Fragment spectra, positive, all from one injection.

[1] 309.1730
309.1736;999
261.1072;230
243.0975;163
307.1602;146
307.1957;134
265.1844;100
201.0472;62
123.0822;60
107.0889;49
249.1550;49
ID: Mass differences fit CO2 to 265.1844. Elutes at 4.0 min.

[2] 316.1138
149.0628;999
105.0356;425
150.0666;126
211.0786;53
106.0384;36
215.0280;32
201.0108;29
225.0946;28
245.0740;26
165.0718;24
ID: Tentative formulas, best first: C16H18N3O2S+ (score 0.12, explains 90%). Elutes at 4.1 min.

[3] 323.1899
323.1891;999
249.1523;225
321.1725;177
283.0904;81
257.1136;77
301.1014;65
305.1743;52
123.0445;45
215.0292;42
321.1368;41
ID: Best ion formula, uncertain: C18H27O5+. A better scan would help confirm this. Elutes at 4.1 min.

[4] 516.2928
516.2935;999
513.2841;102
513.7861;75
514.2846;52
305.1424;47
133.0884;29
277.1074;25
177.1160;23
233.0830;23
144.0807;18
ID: Unassigned. Elutes at 3.9 min.

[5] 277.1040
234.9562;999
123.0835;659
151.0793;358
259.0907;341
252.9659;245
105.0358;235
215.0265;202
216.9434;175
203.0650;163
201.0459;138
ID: Reads as inorganic or metal-containing ion. A better scan would help confirm this. Estimated probability 0.75. Elutes at 3.9 min.

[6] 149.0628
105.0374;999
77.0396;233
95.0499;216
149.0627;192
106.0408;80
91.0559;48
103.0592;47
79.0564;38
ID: Tentative formulas, best first: C6H13O2S+ (score 0.80, explains 83%). Top candidate: [M+H]+ of C6H12O2S. Under C6H13O2S+: assigned ions: 105.0374 C4H9OS+, 103.0592 C5H11S+, 95.0499 C6H7O+, 91.0559 C4H11S+, 77.0396 C6H5+. Elutes at 4.1 min.

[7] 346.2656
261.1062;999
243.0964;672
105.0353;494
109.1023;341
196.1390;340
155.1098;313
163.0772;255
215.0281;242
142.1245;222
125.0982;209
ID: Low-mass fragments fit 142.1245 C8H16NO+, 125.0982 C8H13O+, 109.1023 C8H13+. Elutes at 4.0 min.

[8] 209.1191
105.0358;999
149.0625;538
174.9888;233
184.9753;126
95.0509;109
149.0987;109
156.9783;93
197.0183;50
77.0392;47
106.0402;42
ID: Ion formula C12H17O3+; adduct and structure open. A better scan would help confirm this. Much of the strong signal is not assigned to this ion. Elutes at 4.0 min.

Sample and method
Organism or sample type: Homo sapiens
Acquired on: impact
Extract: methanol-water (1:1)
Clinical group: healthy
Method: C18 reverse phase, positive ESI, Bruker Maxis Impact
Material: feces
Study: SEED Grants - - Fecal
